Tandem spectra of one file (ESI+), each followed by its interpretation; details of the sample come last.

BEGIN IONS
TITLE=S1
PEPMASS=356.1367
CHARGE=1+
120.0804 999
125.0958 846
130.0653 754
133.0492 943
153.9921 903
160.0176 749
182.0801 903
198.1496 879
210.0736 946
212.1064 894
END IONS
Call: By mass alone: 130.0653 C9H8N+, 120.0804 C8H10N+. Formula: undetermined. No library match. It comes off at 555 s.

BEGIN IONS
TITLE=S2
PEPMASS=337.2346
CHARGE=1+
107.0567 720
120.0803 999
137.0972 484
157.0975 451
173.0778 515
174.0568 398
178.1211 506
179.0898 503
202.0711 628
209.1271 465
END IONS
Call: By mass alone: 120.0803 C8H10N+. Formula: undetermined. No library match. It comes off at 761 s.

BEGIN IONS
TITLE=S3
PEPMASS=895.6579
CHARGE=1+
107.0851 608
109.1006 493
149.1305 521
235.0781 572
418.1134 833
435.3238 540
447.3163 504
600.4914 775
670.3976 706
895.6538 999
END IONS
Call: By mass alone: 109.1006 C8H13+, 107.0851 C8H11+. Formula: undetermined. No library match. It comes off at 1295 s.

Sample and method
Organism listed for the study: Environmental
Instrument: Agilent 6545 LC/Q-TOF
Study design: Ex vivo communities derived from human microbiome samples were incubated with a range of drugs to study microbial drug metabolism. Runs cover drug incubations in several donor communities and in GAM medium with each drug.
Medium: GAM medium
Treatment: Ursodiol
Dataset: Drug metabolism by the human gut microbiome
Keywords: Human microbiome, drug metabolism
Repository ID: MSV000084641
